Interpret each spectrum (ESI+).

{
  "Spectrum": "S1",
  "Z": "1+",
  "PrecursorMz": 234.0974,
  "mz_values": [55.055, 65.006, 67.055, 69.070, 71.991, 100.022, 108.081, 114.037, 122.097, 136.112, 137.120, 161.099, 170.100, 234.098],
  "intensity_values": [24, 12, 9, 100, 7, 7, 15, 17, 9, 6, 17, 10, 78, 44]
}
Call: [M+H]+ of C10H19NOS2, probably 1-isothiocyanato-8-methanesulfinyloctane, C[S+]([O-])CCCCCCCCN=C=S. (p = 0.81). It comes off at 747 s.
Chance of each structure for C10H19NOS2 [M+H]+: 1-isothiocyanato-8-methanesulfinyloctane, C[S+]([O-])CCCCCCCCN=C=S 81%; something else 19%
Peak formulas, by exact mass: 234.098 = precursor; 170.100 = C9H16NS+ (loss of CH4OS); 161.099 = C8H17OS+ (loss of C2H3NS); 136.112 = C9H14N+ (loss of CH6OS2); 122.097 = C8H12N+ (loss of C2H8OS2); 114.037 = C5H8NS+ (loss of C5H12OS); 108.081 = C7H10N+ (loss of C3H10OS2); 100.022 = C4H6NS+ (loss of C6H14OS); 71.991 = C2H2NS+ (loss of C8H18OS); 69.070 = C5H9+ (loss of C5H11NOS2); 67.055 = C5H7+ (loss of C5H13NOS2); 65.006 = CH5OS+ (loss of C9H15NS); 55.055 = C4H7+ (loss of C6H13NOS2)

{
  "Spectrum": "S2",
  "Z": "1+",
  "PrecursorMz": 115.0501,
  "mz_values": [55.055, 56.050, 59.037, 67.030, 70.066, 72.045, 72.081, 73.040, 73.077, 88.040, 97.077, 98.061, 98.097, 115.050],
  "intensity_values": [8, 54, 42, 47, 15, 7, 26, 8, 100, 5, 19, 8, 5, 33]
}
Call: Ion formula probably C4H7N2O2+. It comes off at 986 s.

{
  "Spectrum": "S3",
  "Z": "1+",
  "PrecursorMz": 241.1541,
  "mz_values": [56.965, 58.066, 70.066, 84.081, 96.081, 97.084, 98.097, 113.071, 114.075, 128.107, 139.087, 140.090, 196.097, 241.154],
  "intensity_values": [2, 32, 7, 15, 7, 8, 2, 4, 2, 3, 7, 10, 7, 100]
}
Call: Composition C12H21N2O3+; not identified further. This scan alone may not settle the call. (p = 0.91). It comes off at 336 s.
Peak formulas, by exact mass: 241.154 = precursor; 196.097 = C10H14NO3+ (loss of C2H7N); 139.087 = C7H11N2O+ (loss of C5H10O2); 128.107 = C7H14NO+ (loss of C5H7NO2); 113.071 = C5H9N2O+ (loss of C7H12O2); 98.097 = C6H12N+ (loss of C6H9NO3); 96.081 = C6H10N+ (loss of C6H11NO3); 84.081 = C5H10N+ (loss of C7H11NO3); 70.066 = C4H8N+ (loss of C8H13NO3); 58.066 = C3H8N+ (loss of C9H13NO3)

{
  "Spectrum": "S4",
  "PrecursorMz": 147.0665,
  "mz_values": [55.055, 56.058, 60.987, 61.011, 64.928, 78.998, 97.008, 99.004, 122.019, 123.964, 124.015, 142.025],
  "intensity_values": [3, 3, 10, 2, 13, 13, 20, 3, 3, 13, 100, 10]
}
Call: Ion formula probably C6H12NOS+. The selected precursor is its M+1 isotope peak. It comes off at 677 s.

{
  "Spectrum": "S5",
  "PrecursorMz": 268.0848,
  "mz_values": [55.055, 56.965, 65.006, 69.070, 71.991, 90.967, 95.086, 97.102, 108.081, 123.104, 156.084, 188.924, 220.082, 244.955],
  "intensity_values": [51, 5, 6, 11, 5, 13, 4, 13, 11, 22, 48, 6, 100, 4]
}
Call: Losses from the precursor: CH4S to 220.082. Low-mass fragments fit 108.081 C7H10N+, 97.102 C7H13+, 69.070 C5H9+, 55.055 C4H7+. Ranked ion formulas (unconfirmed): C9H18NO6S+ (73% of fragment height). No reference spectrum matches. It comes off at 657 s.

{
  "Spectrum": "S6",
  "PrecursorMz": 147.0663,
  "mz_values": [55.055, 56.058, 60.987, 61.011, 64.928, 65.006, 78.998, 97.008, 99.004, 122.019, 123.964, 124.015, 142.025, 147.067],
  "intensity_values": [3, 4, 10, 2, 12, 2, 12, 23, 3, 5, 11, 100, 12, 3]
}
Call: Ion formula probably C6H12NOS+. The selected precursor is its M+1 isotope peak. It comes off at 630 s.

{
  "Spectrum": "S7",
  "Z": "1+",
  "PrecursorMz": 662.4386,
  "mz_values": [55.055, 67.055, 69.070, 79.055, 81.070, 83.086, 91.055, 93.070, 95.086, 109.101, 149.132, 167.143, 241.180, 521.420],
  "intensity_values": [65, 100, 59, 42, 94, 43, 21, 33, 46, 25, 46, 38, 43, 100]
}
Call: Ion formula probably C34H65NO9P+. (p = 0.78). It comes off at 931 s.
Peak formulas, by exact mass: 521.420 = C32H57O5+ (loss of C2H8NO4P); 241.180 = C14H25O3+; 167.143 = C11H19O+; 149.132 = C11H17+; 109.101 = C8H13+; 95.086 = C7H11+; 93.070 = C7H9+; 91.055 = C7H7+; 83.086 = C6H11+; 81.070 = C6H9+; 79.055 = C6H7+; 69.070 = C5H9+; 67.055 = C5H7+; 55.055 = C4H7+

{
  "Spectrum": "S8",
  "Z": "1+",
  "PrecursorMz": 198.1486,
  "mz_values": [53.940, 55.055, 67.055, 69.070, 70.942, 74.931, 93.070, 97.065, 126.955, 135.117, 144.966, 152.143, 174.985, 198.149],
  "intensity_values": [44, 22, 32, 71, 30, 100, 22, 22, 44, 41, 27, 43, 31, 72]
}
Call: Ion formula probably C11H20NO2+. (p = 0.78). It comes off at 587 s.
Peak formulas, by exact mass: 198.149 = precursor; 152.143 = C10H18N+ (loss of CH2O2); 135.117 = C10H15+ (loss of CH5NO2); 97.065 = C6H9O+ (loss of C5H11NO); 93.070 = C7H9+ (loss of C4H11NO2); 69.070 = C5H9+ (loss of C6H11NO2); 67.055 = C5H7+ (loss of C6H13NO2); 55.055 = C4H7+ (loss of C7H13NO2)

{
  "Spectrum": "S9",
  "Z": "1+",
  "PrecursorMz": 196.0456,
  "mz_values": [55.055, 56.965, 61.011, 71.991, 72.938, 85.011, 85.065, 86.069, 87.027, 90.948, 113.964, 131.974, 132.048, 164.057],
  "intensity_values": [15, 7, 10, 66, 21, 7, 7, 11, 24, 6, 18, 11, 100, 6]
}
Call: Likely formula C6H13NO2S2 ([M+H]+, ion C6H14NO2S2+). (p = 0.77). It comes off at 331 s.
Peak formulas, by exact mass: 132.048 = C5H10NOS+ (loss of CH4OS); 87.027 = C4H7S+ (loss of C2H7NO2S); 85.065 = C5H9O+ (loss of CH5NOS2); 85.011 = C4H5S+ (loss of C2H9NO2S); 71.991 = C2H2NS+ (loss of C4H12O2S); 61.011 = C2H5S+ (loss of C4H9NO2S); 55.055 = C4H7+ (loss of C2H7NO2S2)

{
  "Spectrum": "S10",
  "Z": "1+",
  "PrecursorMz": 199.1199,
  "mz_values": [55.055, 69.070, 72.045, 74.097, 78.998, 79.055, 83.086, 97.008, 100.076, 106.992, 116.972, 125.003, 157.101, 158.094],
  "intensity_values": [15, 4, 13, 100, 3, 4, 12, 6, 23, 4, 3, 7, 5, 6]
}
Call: Low-mass fragments fit 100.076 C5H10NO+, 83.086 C6H11+, 74.097 C4H12N+, 72.045 C3H6NO+, 55.055 C4H7+. Ranked ion formulas (unconfirmed): C6H20N2O3P+ (68% of fragment height). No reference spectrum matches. It comes off at 875 s.

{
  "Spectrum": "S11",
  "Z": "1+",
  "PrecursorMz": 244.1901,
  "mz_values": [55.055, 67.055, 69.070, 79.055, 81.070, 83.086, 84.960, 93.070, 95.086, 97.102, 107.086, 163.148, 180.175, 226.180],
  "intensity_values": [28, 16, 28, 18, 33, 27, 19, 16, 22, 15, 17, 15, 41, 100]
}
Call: Likely formula C13H25NO3 ([M+H]+, ion C13H26NO3+). (p = 0.94). It comes off at 672 s.
Chance of each structure for C13H25NO3 [M+H]+: 13-amino-13-oxotridecanoic acid, NC(=O)CCCCCCCCCCCC(=O)O (in silico) 21%; something else 79%
Peak formulas, by exact mass: 180.175 = C12H22N+ (loss of CH2O2 + H2O); 163.148 = C12H19+ (loss of CH7NO3); 107.086 = C8H11+ (loss of C5H15NO3); 97.102 = C7H13+ (loss of C6H13NO3); 95.086 = C7H11+ (loss of C6H15NO3); 93.070 = C7H9+ (loss of C6H17NO3); 83.086 = C6H11+ (loss of C7H15NO3); 81.070 = C6H9+ (loss of C7H17NO3); 79.055 = C6H7+ (loss of C7H19NO3); 69.070 = C5H9+ (loss of C8H17NO3); 67.055 = C5H7+ (loss of C8H19NO3); 55.055 = C4H7+ (loss of C9H19NO3)

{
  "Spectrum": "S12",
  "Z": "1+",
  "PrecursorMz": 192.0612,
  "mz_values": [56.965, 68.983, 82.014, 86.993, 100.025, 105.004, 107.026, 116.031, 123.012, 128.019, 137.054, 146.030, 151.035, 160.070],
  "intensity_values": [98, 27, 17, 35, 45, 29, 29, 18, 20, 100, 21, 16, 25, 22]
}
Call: No confident formula. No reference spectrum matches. It comes off at 882 s.

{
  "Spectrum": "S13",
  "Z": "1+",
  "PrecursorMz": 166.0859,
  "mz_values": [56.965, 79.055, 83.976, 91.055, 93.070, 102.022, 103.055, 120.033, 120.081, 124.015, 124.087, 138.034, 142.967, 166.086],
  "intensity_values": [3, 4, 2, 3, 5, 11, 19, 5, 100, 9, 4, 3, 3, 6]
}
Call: Likely Phenylalanine, NC(Cc1ccccc1)C(=O)O or a close isomer (C9H11NO2, [M+H]+). Likely class: Carboxylic acids and derivatives. (p = 0.73). It comes off at 381 s.
Chance of each structure for C9H11NO2 [M+H]+: Phenylalanine, NC(Cc1ccccc1)C(=O)O 46%; something else 54%
Peak formulas, by exact mass: 166.086 = precursor; 120.081 = C8H10N+ (loss of CH2O2); 103.055 = C8H7+ (loss of CH5NO2); 93.070 = C7H9+ (loss of C2H3NO2)

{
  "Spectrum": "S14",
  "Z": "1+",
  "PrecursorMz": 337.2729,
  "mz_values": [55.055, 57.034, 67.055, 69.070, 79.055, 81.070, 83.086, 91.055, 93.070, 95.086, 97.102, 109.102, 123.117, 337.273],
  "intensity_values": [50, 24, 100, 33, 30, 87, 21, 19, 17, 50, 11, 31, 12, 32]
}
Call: Likely the lipid MG 18:2 (C21H38O4, [M+H-H2O]+). (p = 0.90). It comes off at 830 s.
Peak formulas, by exact mass: 337.273 = precursor; 123.117 = C9H15+; 109.102 = C8H13+; 97.102 = C7H13+; 95.086 = C7H11+; 93.070 = C7H9+; 91.055 = C7H7+; 83.086 = C6H11+; 81.070 = C6H9+; 79.055 = C6H7+; 69.070 = C5H9+; 67.055 = C5H7+; 57.034 = C3H5O+; 55.055 = C4H7+

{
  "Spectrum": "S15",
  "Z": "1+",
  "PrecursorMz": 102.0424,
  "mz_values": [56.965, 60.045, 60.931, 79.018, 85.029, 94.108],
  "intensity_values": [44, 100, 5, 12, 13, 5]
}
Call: Low-mass fragments fit 60.045 C2H6NO+. No confident formula. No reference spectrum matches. It comes off at 847 s.

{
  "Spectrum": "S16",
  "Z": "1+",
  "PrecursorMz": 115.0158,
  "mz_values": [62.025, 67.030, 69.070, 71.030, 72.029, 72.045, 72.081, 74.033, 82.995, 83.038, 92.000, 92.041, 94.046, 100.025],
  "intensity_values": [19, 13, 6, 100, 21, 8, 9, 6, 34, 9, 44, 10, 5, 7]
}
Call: Low-mass fragments fit 67.030 C3H3N2+. No confident formula. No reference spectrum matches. It comes off at 726 s.

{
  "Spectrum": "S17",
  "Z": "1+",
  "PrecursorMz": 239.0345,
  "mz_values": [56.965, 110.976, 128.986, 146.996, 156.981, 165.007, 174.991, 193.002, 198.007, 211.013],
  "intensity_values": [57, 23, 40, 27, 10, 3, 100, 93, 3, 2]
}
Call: Likely calcium adduct ion: CaC8H11N2O4+. (p = 0.84). It comes off at 331 s.

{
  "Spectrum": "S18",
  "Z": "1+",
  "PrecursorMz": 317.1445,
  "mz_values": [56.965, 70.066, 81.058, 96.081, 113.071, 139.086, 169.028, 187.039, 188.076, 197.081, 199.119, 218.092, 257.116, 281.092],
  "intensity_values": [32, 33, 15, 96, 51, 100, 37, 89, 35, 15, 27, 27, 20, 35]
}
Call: Low-mass fragments fit 113.071 C5H9N2O+, 96.081 C6H10N+, 70.066 C4H8N+. Commonly read as 70.066 (proline immonium), though other structures fit. No confident formula. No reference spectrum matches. It comes off at 335 s.

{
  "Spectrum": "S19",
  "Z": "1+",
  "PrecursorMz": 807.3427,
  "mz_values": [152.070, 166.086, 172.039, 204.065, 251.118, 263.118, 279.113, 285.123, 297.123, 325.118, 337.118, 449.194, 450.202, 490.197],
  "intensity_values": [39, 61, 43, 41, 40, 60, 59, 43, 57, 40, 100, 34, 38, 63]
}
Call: Tentatively C=CC1=C(C)C(Cc2[nH]c(C3c4[nH]c(Cc5[nH]c(C=O)c(C)c5CCOC5OC(CO)C(O)C(O)C5O)c(C)c4C(=O)C3C(=O)OC)c(CCC(=O)O)c2C)NC1=O or a related isomer (C41H50N4O13, [M+H]+). (p = 0.51). It comes off at 581 s.
Chance of each structure for C41H50N4O13 [M+H]+: C=CC1=C(C)C(Cc2[nH]c(C3c4[nH]c(Cc5[nH]c(C=O)c(C)c5CCOC5OC(CO)C(O)C(O)C5O)c(C)c4C(=O)C3C(=O)OC)c(CCC(=O)O)c2C)NC1=O 16%; something else 84%
Peak formulas, by exact mass: 490.197 = C27H28N3O6+; 450.202 = C25H28N3O5+; 449.194 = C22H29N2O8+; 337.118 = C19H17N2O4+; 325.118 = C18H17N2O4+; 251.118 = C16H15N2O+; 204.065 = C11H10NO3+; 172.039 = C10H6NO2+; 166.086 = C9H12NO2+; 152.070 = C8H10NO2+

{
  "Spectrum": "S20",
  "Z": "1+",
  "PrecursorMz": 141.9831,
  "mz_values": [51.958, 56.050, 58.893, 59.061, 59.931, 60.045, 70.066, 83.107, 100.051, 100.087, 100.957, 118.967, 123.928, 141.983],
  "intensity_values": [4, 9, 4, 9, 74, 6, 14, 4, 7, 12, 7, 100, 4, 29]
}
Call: No confident formula. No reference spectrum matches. It comes off at 959 s.

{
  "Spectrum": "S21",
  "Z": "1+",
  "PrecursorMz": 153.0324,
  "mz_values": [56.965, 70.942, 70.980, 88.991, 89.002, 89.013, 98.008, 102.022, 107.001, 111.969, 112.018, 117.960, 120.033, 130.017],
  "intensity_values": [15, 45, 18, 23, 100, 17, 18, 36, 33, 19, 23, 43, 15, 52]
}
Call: No confident formula. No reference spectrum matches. It comes off at 661 s.

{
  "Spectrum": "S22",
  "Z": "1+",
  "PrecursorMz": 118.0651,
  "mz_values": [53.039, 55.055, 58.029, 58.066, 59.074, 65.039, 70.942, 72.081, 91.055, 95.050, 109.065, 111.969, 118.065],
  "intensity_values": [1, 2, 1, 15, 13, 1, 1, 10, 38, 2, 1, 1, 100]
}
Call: Composition C8H8N+; not identified further. This ion alone may not settle the call. It comes off at 484 s.

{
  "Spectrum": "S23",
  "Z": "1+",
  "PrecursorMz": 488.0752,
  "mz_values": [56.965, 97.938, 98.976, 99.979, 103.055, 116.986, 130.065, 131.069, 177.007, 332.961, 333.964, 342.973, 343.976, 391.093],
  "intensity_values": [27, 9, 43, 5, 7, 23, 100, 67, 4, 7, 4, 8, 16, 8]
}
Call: Ion formula probably C16H23N3NaO9S2+. This ion alone may not settle the call. (p = 0.85). It comes off at 450 s.
Peak formulas, by exact mass: 343.976 = C9H9N2NaO7S2+•; 130.065 = C9H8N+; 103.055 = C8H7+; 98.976 = H3O4S+

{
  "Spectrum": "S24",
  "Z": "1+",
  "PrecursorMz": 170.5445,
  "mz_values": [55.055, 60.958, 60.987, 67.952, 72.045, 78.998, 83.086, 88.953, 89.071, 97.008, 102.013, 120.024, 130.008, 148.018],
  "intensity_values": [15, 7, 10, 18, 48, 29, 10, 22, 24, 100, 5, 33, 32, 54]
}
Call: No confident formula. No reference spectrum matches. It comes off at 704 s.

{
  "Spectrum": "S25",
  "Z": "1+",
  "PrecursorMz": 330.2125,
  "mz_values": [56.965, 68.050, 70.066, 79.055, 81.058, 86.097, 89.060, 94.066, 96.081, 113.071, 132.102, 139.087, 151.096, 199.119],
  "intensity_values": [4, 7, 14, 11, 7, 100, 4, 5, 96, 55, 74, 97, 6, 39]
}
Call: Ion formula probably C14H28N5O4+. The call may need more than this one scan. (p = 0.65). It comes off at 333 s.
Peak formulas, by exact mass: 199.119 = C8H15N4O2+ (loss of C6H13NO2); 151.096 = C6H15O4+ (loss of C8H13N5); 139.087 = C7H11N2O+ (loss of C7H17N3O3); 132.102 = C6H14NO2+ (loss of C8H14N4O2); 113.071 = C5H9N2O+; 96.081 = C6H10N+; 94.066 = C6H8N+; 86.097 = C5H12N+; 79.055 = C6H7+; 70.066 = C4H8N+; 68.050 = C4H6N+

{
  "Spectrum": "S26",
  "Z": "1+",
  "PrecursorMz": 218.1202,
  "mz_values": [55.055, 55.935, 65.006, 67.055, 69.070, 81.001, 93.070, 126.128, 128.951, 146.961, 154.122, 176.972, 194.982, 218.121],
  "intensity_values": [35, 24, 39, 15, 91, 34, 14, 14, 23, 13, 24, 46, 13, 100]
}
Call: Ion formula probably C10H20NO2S+. The call may need more than this one scan. (p = 0.80). It comes off at 614 s.
Chance of each structure for C10H19NO2S [M+H]+: 9-methylsulfonylnonanenitrile, CS(=O)(=O)CCCCCCCCC#N 33%; something else 67%
Peak formulas, by exact mass: 218.121 = precursor; 154.122 = C9H16NO+ (loss of CH4OS); 126.128 = C8H16N+ (loss of C2H4O2S); 93.070 = C7H9+ (loss of C3H11NO2S); 81.001 = CH5O2S+ (loss of C9H15N); 69.070 = C5H9+ (loss of C5H11NO2S); 67.055 = C5H7+ (loss of C5H13NO2S); 65.006 = CH5OS+ (loss of C9H15NO); 55.055 = C4H7+ (loss of C6H13NO2S)

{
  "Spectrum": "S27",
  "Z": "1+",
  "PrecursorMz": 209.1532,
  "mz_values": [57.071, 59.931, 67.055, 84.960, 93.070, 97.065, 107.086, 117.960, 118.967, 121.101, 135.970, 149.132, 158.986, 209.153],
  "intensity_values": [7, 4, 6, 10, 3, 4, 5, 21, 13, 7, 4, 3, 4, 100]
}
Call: Ion formula probably C13H21O2+. It comes off at 954 s.

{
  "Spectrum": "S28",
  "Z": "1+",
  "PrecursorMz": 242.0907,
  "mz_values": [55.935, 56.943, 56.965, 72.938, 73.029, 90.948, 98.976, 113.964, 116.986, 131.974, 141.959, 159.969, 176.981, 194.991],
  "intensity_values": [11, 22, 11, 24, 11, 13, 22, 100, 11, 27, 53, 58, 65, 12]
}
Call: Low-mass fragments fit 73.029 C3H5O2+. No confident formula. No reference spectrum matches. It comes off at 362 s.

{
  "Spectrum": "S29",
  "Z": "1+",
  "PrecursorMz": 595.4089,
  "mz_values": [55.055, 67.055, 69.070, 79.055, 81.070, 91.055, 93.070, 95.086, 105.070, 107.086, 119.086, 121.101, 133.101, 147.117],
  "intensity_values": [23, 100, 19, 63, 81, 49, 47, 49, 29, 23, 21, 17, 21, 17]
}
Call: Ion formula probably C36H55N2O5+. (p = 0.70). It comes off at 973 s.
Peak formulas, by exact mass: 147.117 = C11H15+; 133.101 = C10H13+; 121.101 = C9H13+; 119.086 = C9H11+; 107.086 = C8H11+; 105.070 = C8H9+; 95.086 = C7H11+; 93.070 = C7H9+; 91.055 = C7H7+; 81.070 = C6H9+; 79.055 = C6H7+; 69.070 = C5H9+; 67.055 = C5H7+; 55.055 = C4H7+

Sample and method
Source: Arabidopsis thaliana
Instrument: Q Exactive
Preparation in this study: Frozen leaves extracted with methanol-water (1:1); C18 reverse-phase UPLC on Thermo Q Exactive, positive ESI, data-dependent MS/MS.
Setting: far-red enriched light
Material: leaves
Genotype: sulfotransferase 2a mutant
Treatment: wounding
Extract: methanol-water (1:1)
Method: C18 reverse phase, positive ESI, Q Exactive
Time: 1 h after wounding
Study: Athaliana WT mutant 0-6h positive mode
